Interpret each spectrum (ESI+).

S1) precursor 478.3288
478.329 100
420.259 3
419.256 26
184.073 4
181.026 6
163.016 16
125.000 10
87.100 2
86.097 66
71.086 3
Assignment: Tentatively the lipid LPC 16:0 (C24H50NO7P, [M+H-H2O]+). Retention time: 3826 s.
Annotated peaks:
- 478.329: precursor
- 184.073: C5H15NO4P+
- 181.026: C5H10O5P+
- 163.016: C5H8O4P+
- 125.000: C2H6O4P+
- 86.097: C5H12N+

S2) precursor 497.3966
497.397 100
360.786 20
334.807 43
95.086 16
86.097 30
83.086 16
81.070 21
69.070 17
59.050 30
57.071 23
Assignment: By mass alone: 95.086 C7H11+, 86.097 C5H12N+, 83.086 C6H11+, 81.070 C6H9+, 69.070 C5H9+. Retention time: 3827 s.

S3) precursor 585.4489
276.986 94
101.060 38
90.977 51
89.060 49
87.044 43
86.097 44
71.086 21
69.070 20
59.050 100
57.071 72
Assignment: By mass alone: 101.060 C5H9O2+, 89.060 C4H9O2+, 87.044 C4H7O2+, 86.097 C5H12N+, 71.086 C5H11+, 69.070 C5H9+. Retention time: 3831 s.

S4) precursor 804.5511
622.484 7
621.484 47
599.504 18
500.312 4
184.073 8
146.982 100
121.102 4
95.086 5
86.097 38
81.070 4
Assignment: Best ion formula, uncertain: C44H80NNaO8P+. Retention time: 3831 s.
Annotated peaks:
- 500.312: C24H48NNaO6P+
- 146.982: C2H5NaO4P+
- 121.102: C9H13+
- 95.086: C7H11+
- 86.097: C5H12N+
- 81.070: C6H9+

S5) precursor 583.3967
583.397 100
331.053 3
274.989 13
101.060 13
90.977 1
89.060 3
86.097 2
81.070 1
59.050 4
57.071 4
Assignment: By mass alone: 101.060 C5H9O2+, 89.060 C4H9O2+, 86.097 C5H12N+, 81.070 C6H9+. Retention time: 3832 s.

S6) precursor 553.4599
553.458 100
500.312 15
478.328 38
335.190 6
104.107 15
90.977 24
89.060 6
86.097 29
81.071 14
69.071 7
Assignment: By mass alone: 104.107 C5H14NO+, 89.060 C4H9O2+, 86.097 C5H12N+, 81.071 C6H9+. Retention time: 3833 s.

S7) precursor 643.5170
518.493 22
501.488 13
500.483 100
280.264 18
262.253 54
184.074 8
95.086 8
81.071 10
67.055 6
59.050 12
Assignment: Tentatively CCCCCCCCCC=CCCC=CC(O)C(COP(=O)(O)CCN)NC(=O)CCCCCCCCCCCCCCC or a related isomer (C36H71N2O5P, [M+H]+). Likely class: Sphingolipids. Retention time: 3833 s.
Candidates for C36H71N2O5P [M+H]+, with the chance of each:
- CCCCCCCCCC=CCCC=CC(O)C(COP(=O)(O)CCN)NC(=O)CCCCCCCCCCCCCCC, p=0.28
- not listed, p=0.72
Annotated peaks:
- 518.493: C34H64NO2+ (loss of C2H8NO3P)
- 500.483: C34H62NO+ (loss of C2H10NO4P)
- 280.264: C18H34NO+
- 262.253: C18H32N+
- 184.074: C5H15NO4P+
- 95.086: C7H11+
- 81.071: C6H9+
- 67.055: C5H7+
- 59.050: C3H7O+

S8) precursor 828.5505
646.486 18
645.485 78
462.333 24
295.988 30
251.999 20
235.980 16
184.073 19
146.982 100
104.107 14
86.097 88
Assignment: Likely the lipid PC 38:6 (C46H80NO8P, [M+Na]+). Retention time: 3835 s.
Annotated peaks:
- 462.333: C22H50NNaO5P+
- 184.073: C9H12O4+•
- 146.982: C2H5NaO4P+
- 104.107: C5H14NO+
- 86.097: C5H12N+

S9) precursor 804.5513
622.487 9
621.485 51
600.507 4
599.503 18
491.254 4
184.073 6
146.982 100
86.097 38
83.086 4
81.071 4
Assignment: Tentatively the lipid PC 36:4 (C44H80NO8P, [M+Na]+). Retention time: 3837 s.
Annotated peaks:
- 599.503: C37H68NaO4+
- 146.982: C2H5NaO4P+
- 86.097: C5H12N+
- 81.071: C6H9+

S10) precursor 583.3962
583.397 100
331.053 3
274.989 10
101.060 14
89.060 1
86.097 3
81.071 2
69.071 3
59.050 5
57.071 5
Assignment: By mass alone: 101.060 C5H9O2+, 89.060 C4H9O2+, 86.097 C5H12N+, 81.071 C6H9+, 69.071 C5H9+. Retention time: 3838 s.

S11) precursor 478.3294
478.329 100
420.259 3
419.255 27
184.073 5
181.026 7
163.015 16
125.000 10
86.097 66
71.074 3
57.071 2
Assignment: Tentatively the lipid LPC 16:0 (C24H50NO7P, [M+H-H2O]+). Retention time: 3839 s.
Annotated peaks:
- 478.329: precursor
- 184.073: C5H15NO4P+
- 181.026: C5H10O5P+
- 163.015: C5H8O4P+
- 125.000: C2H6O4P+
- 86.097: C5H12N+

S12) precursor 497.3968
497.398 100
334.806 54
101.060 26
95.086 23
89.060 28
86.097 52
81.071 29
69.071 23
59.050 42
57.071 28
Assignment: By mass alone: 101.060 C5H9O2+, 95.086 C7H11+, 89.060 C4H9O2+, 86.097 C5H12N+, 81.071 C6H9+, 69.071 C5H9+. Retention time: 3839 s.

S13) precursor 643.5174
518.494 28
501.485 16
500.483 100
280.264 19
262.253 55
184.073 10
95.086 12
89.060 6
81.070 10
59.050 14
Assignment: Tentatively CCCCCCCCCC=CCCC=CC(O)C(COP(=O)(O)CCN)NC(=O)CCCCCCCCCCCCCCC or a related isomer (C36H71N2O5P, [M+H]+). Retention time: 3839 s.
Candidates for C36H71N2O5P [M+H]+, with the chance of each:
- CCCCCCCCCC=CCCC=CC(O)C(COP(=O)(O)CCN)NC(=O)CCCCCCCCCCCCCCC, p=0.28
- not listed, p=0.72
Annotated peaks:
- 518.494: C34H64NO2+ (loss of C2H8NO3P)
- 500.483: C34H62NO+ (loss of C2H10NO4P)
- 280.264: C18H34NO+
- 262.253: C18H32N+
- 184.073: C5H15NO4P+
- 95.086: C7H11+
- 81.070: C6H9+
- 59.050: C3H7O+

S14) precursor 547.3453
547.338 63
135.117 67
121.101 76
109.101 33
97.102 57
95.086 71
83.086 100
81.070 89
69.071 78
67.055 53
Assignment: By mass alone: 135.117 C10H15+, 121.101 C9H13+, 109.101 C8H13+, 97.102 C7H13+, 95.086 C7H11+, 83.086 C6H11+, 81.070 C6H9+. Retention time: 3841 s.

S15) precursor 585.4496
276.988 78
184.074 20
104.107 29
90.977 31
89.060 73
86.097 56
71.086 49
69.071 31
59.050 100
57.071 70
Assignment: By mass alone: 104.107 C5H14NO+, 89.060 C4H9O2+, 86.097 C5H12N+, 71.086 C5H11+, 69.071 C5H9+. Retention time: 3842 s.

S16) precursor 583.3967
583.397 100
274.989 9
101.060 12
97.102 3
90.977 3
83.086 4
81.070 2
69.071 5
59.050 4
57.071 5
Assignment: By mass alone: 101.060 C5H9O2+, 97.102 C7H13+, 83.086 C6H11+, 81.070 C6H9+, 69.071 C5H9+. Retention time: 3844 s.

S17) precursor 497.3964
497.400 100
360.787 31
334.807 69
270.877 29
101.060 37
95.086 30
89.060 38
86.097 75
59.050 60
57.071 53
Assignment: By mass alone: 101.060 C5H9O2+, 95.086 C7H11+, 89.060 C4H9O2+, 86.097 C5H12N+. Retention time: 3845 s.

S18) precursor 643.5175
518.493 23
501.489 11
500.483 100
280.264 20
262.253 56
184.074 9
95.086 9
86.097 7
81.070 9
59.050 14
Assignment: Tentatively CCCCCCCCCC=CCCC=CC(O)C(COP(=O)(O)CCN)NC(=O)CCCCCCCCCCCCCCC or a related isomer (C36H71N2O5P, [M+H]+). Retention time: 3845 s.
Candidates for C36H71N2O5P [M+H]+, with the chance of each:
- CCCCCCCCCC=CCCC=CC(O)C(COP(=O)(O)CCN)NC(=O)CCCCCCCCCCCCCCC, p=0.28
- not listed, p=0.72
Annotated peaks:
- 500.483: C34H62NO+ (loss of C2H10NO4P)
- 280.264: C18H34NO+
- 262.253: C18H32N+
- 184.074: C5H15NO4P+
- 95.086: C7H11+
- 86.097: C5H12N+
- 81.070: C6H9+
- 59.050: C3H7O+

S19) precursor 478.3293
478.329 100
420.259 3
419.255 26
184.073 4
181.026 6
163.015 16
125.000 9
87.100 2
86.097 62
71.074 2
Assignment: Tentatively the lipid LPC 16:0 (C24H50NO7P, [M+H-H2O]+). Retention time: 3848 s.
Annotated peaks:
- 478.329: precursor
- 184.073: C5H15NO4P+
- 181.026: C5H10O5P+
- 163.015: C5H8O4P+
- 125.000: C2H6O4P+
- 86.097: C5H12N+

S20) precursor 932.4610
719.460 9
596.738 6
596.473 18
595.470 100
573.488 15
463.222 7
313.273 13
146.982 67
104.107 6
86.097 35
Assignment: By mass alone: 104.107 C5H14NO+, 86.097 C5H12N+. Retention time: 3849 s.

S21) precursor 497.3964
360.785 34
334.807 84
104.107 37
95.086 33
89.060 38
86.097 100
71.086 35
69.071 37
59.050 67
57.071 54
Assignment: By mass alone: 104.107 C5H14NO+, 95.086 C7H11+, 89.060 C4H9O2+, 86.097 C5H12N+, 71.086 C5H11+, 69.071 C5H9+. Retention time: 3852 s.

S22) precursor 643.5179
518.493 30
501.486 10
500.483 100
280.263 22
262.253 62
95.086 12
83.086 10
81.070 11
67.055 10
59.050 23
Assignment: Tentatively CCCCCCCCCC=CCCC=CC(O)C(COP(=O)(O)CCN)NC(=O)CCCCCCCCCCCCCCC or a related isomer (C36H71N2O5P, [M+H]+). Retention time: 3854 s.
Candidates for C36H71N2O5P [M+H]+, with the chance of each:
- CCCCCCCCCC=CCCC=CC(O)C(COP(=O)(O)CCN)NC(=O)CCCCCCCCCCCCCCC, p=0.28
- not listed, p=0.72
Annotated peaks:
- 500.483: C34H62NO+ (loss of C2H10NO4P)
- 95.086: C7H11+
- 83.086: C6H11+
- 81.070: C6H9+
- 67.055: C5H7+
- 59.050: C3H7O+

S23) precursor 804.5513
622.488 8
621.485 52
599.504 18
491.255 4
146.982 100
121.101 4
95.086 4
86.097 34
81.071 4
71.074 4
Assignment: Tentatively the lipid PC 36:4 (C44H80NO8P, [M+Na]+). Retention time: 3854 s.
Annotated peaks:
- 146.982: C2H5NaO4P+
- 121.101: C9H13+
- 86.097: C5H12N+

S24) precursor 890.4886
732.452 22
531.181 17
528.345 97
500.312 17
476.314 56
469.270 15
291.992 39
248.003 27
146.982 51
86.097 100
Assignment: By mass alone: 86.097 C5H12N+. Retention time: 3855 s.

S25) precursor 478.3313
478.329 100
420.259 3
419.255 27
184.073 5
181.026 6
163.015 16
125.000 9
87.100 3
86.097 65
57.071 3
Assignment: Tentatively the lipid LPC 16:0 (C24H50NO7P, [M+H-H2O]+). Retention time: 3857 s.
Annotated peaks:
- 478.329: precursor
- 184.073: C5H15NO4P+
- 181.026: C5H10O5P+
- 163.015: C5H8O4P+
- 125.000: C2H6O4P+
- 86.097: C5H12N+

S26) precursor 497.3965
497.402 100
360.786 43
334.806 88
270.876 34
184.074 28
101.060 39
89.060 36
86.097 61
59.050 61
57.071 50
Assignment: By mass alone: 101.060 C5H9O2+, 89.060 C4H9O2+, 86.097 C5H12N+. Retention time: 3859 s.

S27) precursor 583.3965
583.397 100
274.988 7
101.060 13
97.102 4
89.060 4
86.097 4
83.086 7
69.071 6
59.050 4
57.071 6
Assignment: By mass alone: 101.060 C5H9O2+, 97.102 C7H13+, 89.060 C4H9O2+, 86.097 C5H12N+, 83.086 C6H11+. Retention time: 3859 s.

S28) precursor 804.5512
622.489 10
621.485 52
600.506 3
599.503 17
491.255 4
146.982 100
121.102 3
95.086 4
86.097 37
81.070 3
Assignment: Tentatively the lipid PC 36:4 (C44H80NO8P, [M+Na]+). Retention time: 3860 s.
Annotated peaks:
- 599.503: C37H68NaO4+
- 146.982: C2H5NaO4P+
- 95.086: C7H11+
- 86.097: C5H12N+

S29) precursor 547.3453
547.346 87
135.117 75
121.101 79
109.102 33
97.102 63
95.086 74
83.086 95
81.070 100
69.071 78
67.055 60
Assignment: By mass alone: 135.117 C10H15+, 121.101 C9H13+, 109.102 C8H13+, 97.102 C7H13+, 95.086 C7H11+, 83.086 C6H11+, 81.070 C6H9+, 69.071 C5H9+, 67.055 C5H7+. Formula candidates: C32H51O5S+ (93% of fragment height); C26H52NaO10+ (93% of fragment height). Retention time: 3860 s.

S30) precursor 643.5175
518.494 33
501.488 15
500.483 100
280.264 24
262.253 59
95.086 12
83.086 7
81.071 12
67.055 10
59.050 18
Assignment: Tentatively CCCCCCCCCC=CCCC=CC(O)C(COP(=O)(O)CCN)NC(=O)CCCCCCCCCCCCCCC or a related isomer (C36H71N2O5P, [M+H]+). Retention time: 3861 s.
Candidates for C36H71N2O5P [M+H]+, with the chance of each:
- CCCCCCCCCC=CCCC=CC(O)C(COP(=O)(O)CCN)NC(=O)CCCCCCCCCCCCCCC, p=0.28
- not listed, p=0.72
Annotated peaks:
- 518.494: C34H64NO2+ (loss of C2H8NO3P)
- 500.483: C34H62NO+ (loss of C2H10NO4P)
- 280.264: C18H34NO+
- 262.253: C18H32N+
- 95.086: C7H11+
- 83.086: C6H11+
- 81.071: C6H9+
- 67.055: C5H7+
- 59.050: C3H7O+

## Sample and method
Organism: Bathymodiolus brooksi
MS platform: Q Exactive
Study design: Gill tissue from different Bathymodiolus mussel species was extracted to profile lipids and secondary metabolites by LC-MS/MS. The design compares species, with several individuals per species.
Preparation in this study: Gill tissue extracted for lipids and secondary metabolites; LC-MS/MS on a Q Exactive.
Material: gill tissue
Data set: Bathymodiolus comp
Tags: metabolomics
